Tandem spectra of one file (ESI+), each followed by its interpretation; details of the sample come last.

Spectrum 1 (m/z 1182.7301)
202.144 : 999 [C10H20NO3+]
132.102 : 434 [C6H14NO2+]
252.196 : 311 [C15H26NO2+]
368.245 : 268 [C20H34NO5+]
184.133 : 236 [C10H18NO2+]
166.123 : 233 [C10H16NO+]
114.091 : 228 [C6H12NO+]
270.207 : 221 [C15H28NO3+]
131.086 : 207 [C10H11+]
810.514 : 193
105.070 : 190 [C8H9+]
216.175 : 165 [C15H22N+]
1110.684 : 164
828.526 : 126
1182.717 : 126 [C59H105N3NaO19+ (precursor)]
109.065 : 124 [C7H9O+]
1164.714 : 117 [C59H103N3NaO18+]
332.223 : 116 [C20H30NO3+]
ID: Best ion formula, uncertain: C59H105N3NaO19+. Another ion of the same compound would help confirm this. Observed at 350 s.

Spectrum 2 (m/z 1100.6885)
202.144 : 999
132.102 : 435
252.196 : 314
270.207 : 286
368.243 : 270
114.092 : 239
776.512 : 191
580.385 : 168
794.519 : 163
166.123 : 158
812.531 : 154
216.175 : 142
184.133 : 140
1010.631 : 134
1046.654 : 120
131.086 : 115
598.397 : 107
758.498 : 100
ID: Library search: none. No formula scored well. Mass differences fit 3 H2O to 1046.654. Fragments with one fitting formula: 166.123 C10H16NO+, 132.102 C6H14NO2+, 131.086 C10H11+, 114.092 C6H12NO+. Observed at 324 s.

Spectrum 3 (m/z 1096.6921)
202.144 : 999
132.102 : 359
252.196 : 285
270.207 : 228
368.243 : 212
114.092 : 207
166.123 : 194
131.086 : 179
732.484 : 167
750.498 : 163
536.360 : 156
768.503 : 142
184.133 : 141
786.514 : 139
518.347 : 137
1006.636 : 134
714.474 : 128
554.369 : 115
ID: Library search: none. No formula scored well. Fragments with one fitting formula: 166.123 C10H16NO+, 132.102 C6H14NO2+, 131.086 C10H11+, 114.092 C6H12NO+. Observed at 359 s.

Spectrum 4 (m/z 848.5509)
202.144 : 999 [C10H20NO3+]
132.102 : 464 [C6H14NO2+]
252.196 : 294 [C15H26NO2+]
794.521 : 256 [C47H72NO9+]
114.092 : 240 [C6H12NO+]
368.243 : 214 [C20H34NO5+]
166.123 : 210 [C10H16NO+]
184.134 : 204 [C10H18NO2+]
131.086 : 156 [C10H11+]
216.175 : 152 [C15H22N+]
270.207 : 148 [C15H28NO3+]
776.511 : 139 [C47H70NO8+]
215.143 : 119 [C15H19O+]
580.386 : 119 [C32H54NO8+]
109.065 : 107 [C7H9O+]
812.530 : 104 [C47H74NO10+]
105.070 : 102 [C8H9+]
350.234 : 99 [C20H32NO4+]
ID: Ion C47H78NO12+, likely [M+H]+ of C47H77NO12; structure open. Observed at 363 s.

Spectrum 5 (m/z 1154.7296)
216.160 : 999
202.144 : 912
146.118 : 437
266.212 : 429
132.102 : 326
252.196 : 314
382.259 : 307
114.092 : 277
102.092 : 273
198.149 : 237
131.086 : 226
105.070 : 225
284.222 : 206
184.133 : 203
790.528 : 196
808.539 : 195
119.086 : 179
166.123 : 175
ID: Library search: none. No formula scored well. Fragments with one fitting formula: 166.123 C10H16NO+, 146.118 C7H16NO2+, 132.102 C6H14NO2+, 131.086 C10H11+, 119.086 C9H11+, 114.092 C6H12NO+, 105.070 C8H9+, 102.092 C5H12NO+. Observed at 359 s.

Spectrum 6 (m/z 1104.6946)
202.144 : 999 [C10H20NO3+]
598.396 : 838
580.385 : 545
562.375 : 440
132.102 : 404 [C6H14NO2+]
544.364 : 329
270.207 : 258 [C15H28NO3+]
252.196 : 257 [C15H26NO2+]
368.244 : 249 [C20H34NO5+]
184.133 : 219 [C10H18NO2+]
526.354 : 198
114.092 : 185 [C6H12NO+]
166.123 : 175 [C10H16NO+]
109.065 : 149 [C7H9O+]
386.255 : 134 [C20H36NO6+]
1050.668 : 127 [C64H92NO11+]
1032.656 : 118 [C64H90NO10+]
131.086 : 114 [C10H11+]
ID: Best ion formula, uncertain: C64H98NO14+. Another ion of the same compound would help confirm this. Observed at 357 s.

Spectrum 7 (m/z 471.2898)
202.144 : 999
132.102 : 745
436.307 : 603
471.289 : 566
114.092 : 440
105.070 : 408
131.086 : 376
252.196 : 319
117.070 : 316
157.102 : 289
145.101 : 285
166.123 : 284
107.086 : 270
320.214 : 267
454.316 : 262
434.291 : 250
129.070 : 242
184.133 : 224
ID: Best ion formula, uncertain: C32H39O3+. Another ion of the same compound would help confirm this. Observed at 356 s.

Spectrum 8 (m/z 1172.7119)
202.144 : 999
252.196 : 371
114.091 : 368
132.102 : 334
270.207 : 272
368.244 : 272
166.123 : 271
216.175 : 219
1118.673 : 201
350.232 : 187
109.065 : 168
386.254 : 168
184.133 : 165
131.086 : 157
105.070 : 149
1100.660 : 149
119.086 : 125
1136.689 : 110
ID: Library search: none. No formula scored well. Mass differences fit 2 H2O to 1136.689. Fragments with one fitting formula: 166.123 C10H16NO+, 132.102 C6H14NO2+, 131.086 C10H11+, 119.086 C9H11+, 114.091 C6H12NO+, 109.065 C7H9O+, 105.070 C8H9+. Observed at 322 s.

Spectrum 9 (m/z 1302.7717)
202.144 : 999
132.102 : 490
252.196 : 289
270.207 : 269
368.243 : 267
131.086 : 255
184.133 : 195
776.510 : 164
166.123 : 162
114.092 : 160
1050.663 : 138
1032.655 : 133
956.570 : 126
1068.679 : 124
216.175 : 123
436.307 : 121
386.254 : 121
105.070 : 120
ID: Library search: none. No formula scored well. Fragments with one fitting formula: 166.123 C10H16NO+, 132.102 C6H14NO2+, 131.086 C10H11+, 114.092 C6H12NO+, 105.070 C8H9+. Observed at 334 s.

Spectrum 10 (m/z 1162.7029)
1162.703 : 999 [C64H101NNaO16+ (precursor)]
656.399 : 224
294.155 : 158 [C12H24NO7+]
584.342 : 105
1144.691 : 95 [C64H99NNaO15+]
684.394 : 63
202.144 : 53 [C10H20NO3+]
638.391 : 47
1145.695 : 34
620.378 : 33
657.404 : 27
132.102 : 27 [C6H14NO2+]
252.197 : 25 [C15H26NO2+]
114.092 : 24 [C6H12NO+]
312.166 : 22 [C12H26NO8+]
270.207 : 17 [C15H28NO3+]
368.243 : 16 [C20H34NO5+]
166.123 : 14 [C10H16NO+]
ID: Ion C64H101NNaO16+, likely [M+Na]+ of C64H101NO16; structure open. Another ion of the same compound would help confirm this. Observed at 359 s.

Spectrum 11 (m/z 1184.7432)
202.144 : 999 [C10H20NO3+]
132.102 : 491 [C6H14NO2+]
246.170 : 455 [C12H24NO4+]
252.196 : 416 [C15H26NO2+]
114.092 : 329 [C6H12NO+]
131.086 : 269 [C10H11+]
270.207 : 252 [C15H28NO3+]
368.244 : 244 [C20H34NO5+]
838.547 : 234 [C49H76NO10+]
166.123 : 213 [C10H16NO+]
184.134 : 209 [C10H18NO2+]
216.175 : 174 [C15H22N+]
296.223 : 148 [C17H30NO3+]
105.070 : 143 [C8H9+]
1094.691 : 142 [C66H96NO12+]
412.270 : 142 [C22H38NO6+]
820.537 : 142 [C49H74NO9+]
624.412 : 139
ID: Best ion formula, uncertain: C66H106NO17+. Another ion of the same compound would help confirm this. Observed at 351 s.

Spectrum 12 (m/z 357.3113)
129.102 : 999 [C6H13N2O+]
357.312 : 761 [C20H41N2O3+ (precursor)]
147.113 : 355 [C6H15N2O2+]
130.086 : 264 [C6H12NO2+]
321.290 : 68 [C20H37N2O+]
339.301 : 63 [C20H39N2O2+]
113.060 : 49 [C6H9O2+]
294.280 : 46 [C19H36NO+]
123.081 : 45 [C8H11O+]
130.106 : 41
340.285 : 37
209.079 : 33
111.081 : 28
123.042 : 21
109.065 : 20
169.086 : 18
139.076 : 17
109.101 : 16
ID: Tentatively Lys-C14:0, CCCCCCCCCCCCCC(=O)NC(CCCCN)C(=O)O or a related isomer (C20H40N2O3, [M+H]+). Likely class: Carboxylic acids and derivatives. Observed at 365 s.
Candidates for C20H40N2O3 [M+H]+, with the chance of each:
- Lys-C14:0, CCCCCCCCCCCCCC(=O)NC(CCCCN)C(=O)O 0.32
- N6-myristoyl lysine, CCCCCCCCCCCCCC(=O)NCCCCC(N)C(=O)O 0.03
- none of these 0.65

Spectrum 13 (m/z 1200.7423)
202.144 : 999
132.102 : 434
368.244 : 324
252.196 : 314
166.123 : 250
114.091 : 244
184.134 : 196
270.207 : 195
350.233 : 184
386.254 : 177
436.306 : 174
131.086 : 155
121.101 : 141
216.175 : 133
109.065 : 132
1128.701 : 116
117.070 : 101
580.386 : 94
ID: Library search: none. No formula scored well. Fragments with one fitting formula: 166.123 C10H16NO+, 132.102 C6H14NO2+, 131.086 C10H11+, 121.101 C9H13+, 117.070 C9H9+, 114.091 C6H12NO+, 109.065 C7H9O+. Observed at 325 s.

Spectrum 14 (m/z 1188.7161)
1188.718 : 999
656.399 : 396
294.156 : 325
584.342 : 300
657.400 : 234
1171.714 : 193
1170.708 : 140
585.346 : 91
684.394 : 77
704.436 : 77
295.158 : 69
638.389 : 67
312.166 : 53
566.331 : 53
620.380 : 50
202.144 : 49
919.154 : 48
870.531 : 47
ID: Best ion formula, uncertain: C66H103NNaO16+. Another ion of the same compound would help confirm this. Observed at 374 s.

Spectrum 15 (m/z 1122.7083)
202.144 : 999 [C10H20NO3+]
598.396 : 897
132.102 : 527 [C6H14NO2+]
580.386 : 505
544.364 : 463
562.376 : 422
252.197 : 317 [C15H26NO2+]
270.207 : 302 [C15H28NO3+]
368.243 : 276 [C20H34NO5+]
114.092 : 245 [C6H12NO+]
1068.675 : 201 [C64H94NO12+]
109.065 : 181 [C7H9O+]
184.134 : 180 [C10H18NO2+]
166.123 : 163 [C10H16NO+]
526.353 : 155
131.086 : 150 [C10H11+]
1086.684 : 128 [C64H96NO13+]
216.176 : 126 [C15H22N+]
ID: Tentatively Linearmycin A, CC(=CC=CC=CC=CCCC=CC(C)C(O)C(C)C(O)C=CC=CC=CC=CC=CCC(O)C(C)C(=O)CC(O)CC(O)CC(O)C=CCC(O)CC(O)CC(O)CC(O)C=CCC(O)C=CCC(O)CC(O)CCCN)C(=O)O or a related isomer (C64H101NO16, [M+H-H2O]+). Observed at 320 s.
Candidates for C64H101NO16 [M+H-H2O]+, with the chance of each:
- Linearmycin A, CC(=CC=CC=CC=CCCC=CC(C)C(O)C(C)C(O)C=CC=CC=CC=CC=CCC(O)C(C)C(=O)CC(O)CC(O)CC(O)C=CCC(O)CC(O)CC(O)CC(O)C=CCC(O)C=CCC(O)CC(O)CCCN)C(=O)O 0.18
- none of these 0.82

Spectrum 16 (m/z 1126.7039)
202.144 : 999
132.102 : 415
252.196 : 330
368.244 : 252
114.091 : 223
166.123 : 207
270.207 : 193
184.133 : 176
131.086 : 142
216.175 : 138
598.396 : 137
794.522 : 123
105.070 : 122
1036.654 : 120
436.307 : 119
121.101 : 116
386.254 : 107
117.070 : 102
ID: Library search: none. No formula scored well. Fragments with one fitting formula: 166.123 C10H16NO+, 132.102 C6H14NO2+, 131.086 C10H11+, 121.101 C9H13+, 117.070 C9H9+, 114.091 C6H12NO+, 105.070 C8H9+. Observed at 348 s.

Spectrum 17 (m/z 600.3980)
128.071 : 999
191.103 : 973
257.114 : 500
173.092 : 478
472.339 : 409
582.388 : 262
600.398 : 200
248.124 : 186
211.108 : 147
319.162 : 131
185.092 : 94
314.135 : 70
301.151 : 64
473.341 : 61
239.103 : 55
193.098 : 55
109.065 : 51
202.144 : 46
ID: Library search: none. Formula candidates: C34H54N3O6+, score 0.10. Mass differences fit H2O to 582.388. Fragments with one fitting formula: 128.071 C6H10NO2+, 109.065 C7H9O+. Observed at 369 s.

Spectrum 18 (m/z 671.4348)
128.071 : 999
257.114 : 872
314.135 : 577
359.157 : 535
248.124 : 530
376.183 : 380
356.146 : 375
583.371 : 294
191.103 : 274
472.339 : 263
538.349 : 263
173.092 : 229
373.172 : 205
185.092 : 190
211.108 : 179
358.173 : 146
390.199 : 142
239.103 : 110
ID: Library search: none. No formula scored well. Fragments with one fitting formula: 128.071 C6H10NO2+. Observed at 366 s.

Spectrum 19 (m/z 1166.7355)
202.144 : 999 [C10H20NO3+]
132.102 : 361 [C6H14NO2+]
1112.704 : 309 [C66H98NO13+]
252.196 : 287 [C15H26NO2+]
114.092 : 245 [C6H12NO+]
368.244 : 229 [C20H34NO5+]
270.207 : 218 [C15H28NO3+]
166.123 : 200 [C10H16NO+]
184.133 : 175 [C10H18NO2+]
216.175 : 156 [C15H22N+]
1130.712 : 139 [C66H100NO14+]
1094.690 : 132 [C66H96NO12+]
386.254 : 125 [C20H36NO6+]
131.086 : 123 [C10H11+]
580.386 : 120
436.308 : 117 [C25H42NO5+]
562.374 : 108
109.065 : 107 [C7H9O+]
ID: Tentatively Linearmycin B, CC(=CC=CC=CC=CC=CCCC=CC(C)C(O)C(C)C(O)C=CC=CC=CC=CC=CCC(O)C(C)C(=O)CC(O)CC(O)CC(O)C=CCC(O)CC(O)CC(O)CC(O)C=CCC(O)C=CCC(O)CC(O)CCCN)C(=O)O or a related isomer (C66H103NO16, [M+H]+). Observed at 305 s.
Candidates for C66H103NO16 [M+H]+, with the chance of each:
- Linearmycin B, CC(=CC=CC=CC=CC=CCCC=CC(C)C(O)C(C)C(O)C=CC=CC=CC=CC=CCC(O)C(C)C(=O)CC(O)CC(O)CC(O)C=CCC(O)CC(O)CC(O)CC(O)C=CCC(O)C=CCC(O)CC(O)CCCN)C(=O)O 0.37
- none of these 0.63

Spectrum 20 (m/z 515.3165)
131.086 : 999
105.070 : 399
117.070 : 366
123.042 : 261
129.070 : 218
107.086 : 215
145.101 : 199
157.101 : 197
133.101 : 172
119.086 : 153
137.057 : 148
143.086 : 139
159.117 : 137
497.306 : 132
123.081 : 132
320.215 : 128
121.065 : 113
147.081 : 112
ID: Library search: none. Formula candidates: C34H43O4+, score 0.74; C29H48NaO4S+, score 0.20. Under C34H43O4+: main product ions: 497.306 C34H41O3+, 159.117 C12H15+, 157.101 C12H13+, 147.081 C10H11O+, 145.101 C11H13+, 143.086 C11H11+, 133.101 C10H13+, 131.086 C10H11+, 129.070 C10H9+, 123.081 C8H11O+, 121.065 C8H9O+, 119.086 C9H11+, 117.070 C9H9+, 107.086 C8H11+, 105.070 C8H9+. Mass differences fit H2O to 497.306. Observed at 373 s.

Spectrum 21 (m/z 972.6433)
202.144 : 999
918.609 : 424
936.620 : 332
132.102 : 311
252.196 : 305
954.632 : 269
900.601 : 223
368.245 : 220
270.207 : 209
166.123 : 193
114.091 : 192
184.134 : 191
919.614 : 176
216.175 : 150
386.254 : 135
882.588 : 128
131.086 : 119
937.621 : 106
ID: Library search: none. No formula scored well. Mass differences fit H2O to 954.632, 2 H2O to 936.620, 3 H2O to 918.609. Fragments with one fitting formula: 166.123 C10H16NO+, 132.102 C6H14NO2+, 131.086 C10H11+, 114.091 C6H12NO+. Observed at 372 s.

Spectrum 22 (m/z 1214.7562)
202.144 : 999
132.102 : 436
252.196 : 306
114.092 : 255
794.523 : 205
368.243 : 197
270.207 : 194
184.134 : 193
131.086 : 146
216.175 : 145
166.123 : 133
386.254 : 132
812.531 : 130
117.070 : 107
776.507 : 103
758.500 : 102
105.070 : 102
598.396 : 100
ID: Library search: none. No formula scored well. Fragments with one fitting formula: 166.123 C10H16NO+, 132.102 C6H14NO2+, 131.086 C10H11+, 117.070 C9H9+, 114.092 C6H12NO+, 105.070 C8H9+. Observed at 311 s.

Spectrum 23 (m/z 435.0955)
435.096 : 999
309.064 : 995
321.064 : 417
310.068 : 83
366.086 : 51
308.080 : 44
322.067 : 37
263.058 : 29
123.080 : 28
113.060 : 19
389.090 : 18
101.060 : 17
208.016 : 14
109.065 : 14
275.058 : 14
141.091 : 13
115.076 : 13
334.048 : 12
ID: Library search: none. Formula candidates: C20H20ClN2O7+, score 0.28; C24H16N2NaO5+, score 0.12. Observed at 303 s.

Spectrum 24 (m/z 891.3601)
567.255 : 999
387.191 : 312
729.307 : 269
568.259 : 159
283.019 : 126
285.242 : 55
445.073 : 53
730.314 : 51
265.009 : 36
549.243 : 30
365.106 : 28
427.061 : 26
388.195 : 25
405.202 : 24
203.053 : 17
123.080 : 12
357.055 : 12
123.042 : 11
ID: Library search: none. No formula scored well. Mass differences fit C6H10O5 to 729.307, C12H20O10 to 567.255. Observed at 364 s.

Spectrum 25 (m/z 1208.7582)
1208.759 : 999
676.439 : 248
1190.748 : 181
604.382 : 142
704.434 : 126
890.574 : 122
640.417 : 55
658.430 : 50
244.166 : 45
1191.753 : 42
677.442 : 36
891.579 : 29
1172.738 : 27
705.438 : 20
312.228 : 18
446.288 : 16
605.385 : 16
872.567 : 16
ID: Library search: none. No formula scored well. Mass differences fit H2O to 1190.748, 2 H2O to 1172.738. Observed at 374 s.

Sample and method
Source: Streptomyces sp.
MS platform: Q Exactive
Study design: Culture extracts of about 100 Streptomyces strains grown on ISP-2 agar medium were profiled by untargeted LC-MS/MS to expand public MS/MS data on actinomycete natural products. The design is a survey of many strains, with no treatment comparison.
Sample metadata: medium: ISP-2 agar; method: C18 reversed phase, positive mode DDA, Q Exactive; material: culture extract; extract: methanol; time: 14 days
Study: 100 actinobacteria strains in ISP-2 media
